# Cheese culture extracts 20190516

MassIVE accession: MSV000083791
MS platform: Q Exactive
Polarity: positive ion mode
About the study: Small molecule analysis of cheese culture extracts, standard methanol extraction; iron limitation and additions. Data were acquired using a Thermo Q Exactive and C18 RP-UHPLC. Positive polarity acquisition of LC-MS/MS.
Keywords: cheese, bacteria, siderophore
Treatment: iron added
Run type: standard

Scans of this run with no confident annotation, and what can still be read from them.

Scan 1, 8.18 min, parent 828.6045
83.0859 3
89.0598 32 C4H9O2+
97.1015 3
123.9408 2
133.0862 20 C6H13O3+
177.1127 6 C8H17O4+
309.2791 100 C20H37O2+
310.2834 11
544.2917 3
560.0873 3
738.2133 3
Annotation: [M+NH4]+ of C42H82O14; a weak lead is CCCCCCCCC=CCCCCCCCC(=O)OCCOCCOCCOCCOCCOCCOCCOCCOCCOCCOCCOCCO or something close to it.
Chance of each structure for C42H82O14 [M+NH4]+: 0.58 CCCCCCCCC=CCCCCCCCC(=O)OCCOCCOCCOCCOCCOCCOCCOCCOCCOCCOCCOCCO; 0.42 not listed

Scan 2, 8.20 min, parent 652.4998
69.0705 2
80.9480 3
83.0856 4
89.0598 12
95.0858 3
97.1013 2
133.0860 8
177.1132 2
309.2790 100 C20H37O2+
310.2820 11
Annotation: [M+NH4]+ of C34H66O10; a weak lead is CCCCCCCCC=CCCCCCCCC(=O)OCCOCCOCCOCCOCCOCCOCCOCCO or something close to it. Likely class: Fatty Acyls.
Chance of each structure for C34H66O10 [M+NH4]+: 0.35 CCCCCCCCC=CCCCCCCCC(=O)OCCOCCOCCOCCOCCOCCOCCOCCO; 0.65 not listed

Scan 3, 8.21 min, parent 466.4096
51.9266 7
54.9780 6
57.0704 37 C4H9+
63.9677 6
67.9325 7
69.0705 8 C5H9+
71.0860 28 C5H11+
73.0651 7 C4H9O+
80.9483 21
85.1013 16 C6H13+
89.0598 100
107.0700 8 C4H11O3+
121.1409 7
133.0861 50
177.1125 8
206.1514 7
239.1486 14 C10H23O6+
449.3856 11 C25H53O6+ (loss of NH3)
Annotation: [M+NH4]+ of C25H52O6; a weak lead is CCCCCCCCCCCCCCCOCCOCCOCCOCCOCCO or something close to it. Likely class: Organooxygen compounds.
Chance of each structure for C25H52O6 [M+NH4]+: 0.56 CCCCCCCCCCCCCCCOCCOCCOCCOCCOCCO; 0.44 not listed

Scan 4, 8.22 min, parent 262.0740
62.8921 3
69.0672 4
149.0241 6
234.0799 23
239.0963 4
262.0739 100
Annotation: Precursor loses CO to 234.0799. Tentative formulas, best first: C10H16NO5S+ 0.18.

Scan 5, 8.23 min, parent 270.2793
57.0707 16 C4H9+
69.0705 15 C5H9+
71.0860 11 C5H11+ (loss of C12H25NO)
96.9222 21
270.2811 100 C17H36NO+ precursor
Annotation: Ion formula C17H36NO+; adduct and structure open.

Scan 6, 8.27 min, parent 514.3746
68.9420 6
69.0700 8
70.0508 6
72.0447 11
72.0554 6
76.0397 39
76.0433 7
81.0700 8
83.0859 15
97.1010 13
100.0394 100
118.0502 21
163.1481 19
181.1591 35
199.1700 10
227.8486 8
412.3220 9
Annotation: Tentative formulas, best first: C28H52NO7+ 0.79. Under C28H52NO7+: peaks explained: 412.3220 C27H42NO2+, 199.1700 C12H23O2+, 181.1591 C12H21O+, 163.1481 C12H19+, 118.0502 C4H8NO3+, 100.0394 C4H6NO2+, 97.1010 C7H13+, 83.0859 C6H11+, 81.0700 C6H9+, 76.0397 C2H6NO2+, 72.0447 C3H6NO+, 69.0700 C5H9+.

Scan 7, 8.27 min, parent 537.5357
66.9015 4
80.9487 6
92.0972 4
95.0857 5 C7H11+
117.0239 4
140.0323 6
281.2952 29 C18H37N2+
282.2794 100 C18H36NO+
299.3052 26 C18H39N2O+
537.5402 7 C34H69N2O2+ precursor
Annotation: [M+H]+ of C34H68N2O2; a weak lead is N-[2-(hexadecanoylamino)ethyl]hexadecanamide, CCCCCCCCCCCCCCCC(=O)NCCNC(=O)CCCCCCCCCCCCCCC or something close to it. Likely class: Fatty Acyls.
Chance of each structure for C34H68N2O2 [M+H]+: 0.42 N-[2-(hexadecanoylamino)ethyl]hexadecanamide, CCCCCCCCCCCCCCCC(=O)NCCNC(=O)CCCCCCCCCCCCCCC; 0.04 2-hexyl-N-[2-(2-hexyldecanoylamino)ethyl]decanamide, CCCCCCCCC(CCCCCC)C(=O)NCCNC(=O)C(CCCCCC)CCCCCCCC; 0.54 not listed

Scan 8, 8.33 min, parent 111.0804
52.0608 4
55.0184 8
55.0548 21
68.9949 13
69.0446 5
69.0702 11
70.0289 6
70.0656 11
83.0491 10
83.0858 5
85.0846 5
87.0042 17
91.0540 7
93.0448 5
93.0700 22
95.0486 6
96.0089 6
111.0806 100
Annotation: Precursor loses H2O to 93.0700, C2H4 to 83.0491, C2H2O to 69.0702, C4H8 to 55.0184.

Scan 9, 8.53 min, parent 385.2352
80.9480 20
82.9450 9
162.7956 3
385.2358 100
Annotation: Best ion formula, uncertain: C22H34NaO4+.

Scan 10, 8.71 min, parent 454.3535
57.0705 10 C4H9+
68.0554 5
69.0703 5 C5H9+
83.0861 5 C6H11+
95.0855 6 C7H11+
171.0368 6
183.1017 100 C10H15O3+
413.2652 18
450.0528 6
Annotation: Best ion formula, uncertain: C26H48NO5+.

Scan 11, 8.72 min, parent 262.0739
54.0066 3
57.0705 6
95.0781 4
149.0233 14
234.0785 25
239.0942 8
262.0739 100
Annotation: Precursor loses CO to 234.0785.

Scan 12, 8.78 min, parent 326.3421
57.0704 9 C4H9+
60.0448 3 C2H6NO+
60.0783 3
67.0548 4 C5H7+
71.0860 5 C5H11+
71.0938 4
80.9481 17
81.0697 5 C6H9+
83.0858 5 C6H11+
85.0289 3
89.0599 4
95.0853 4 C7H11+
109.1015 5 C8H13+
135.0804 9
256.2626 14 C16H34NO+ (loss of C5H10)
284.2954 5 C18H38NO+ (loss of C3H6)
326.3421 100 C21H44NO+ precursor
Annotation: Best ion formula, uncertain: C21H44NO+.

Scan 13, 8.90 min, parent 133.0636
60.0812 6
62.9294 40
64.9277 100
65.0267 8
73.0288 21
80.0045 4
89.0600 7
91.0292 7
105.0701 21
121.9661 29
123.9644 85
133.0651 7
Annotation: Unknown.

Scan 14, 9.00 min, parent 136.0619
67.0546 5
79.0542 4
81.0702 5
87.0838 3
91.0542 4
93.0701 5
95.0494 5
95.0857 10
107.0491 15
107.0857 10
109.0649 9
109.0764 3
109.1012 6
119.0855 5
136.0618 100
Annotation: Best ion formula, uncertain: C5H6N5+.

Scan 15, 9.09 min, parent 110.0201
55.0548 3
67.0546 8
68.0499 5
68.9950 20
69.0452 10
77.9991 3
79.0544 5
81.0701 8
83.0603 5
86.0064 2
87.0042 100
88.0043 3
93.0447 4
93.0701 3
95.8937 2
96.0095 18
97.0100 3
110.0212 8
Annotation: No confident match or formula.
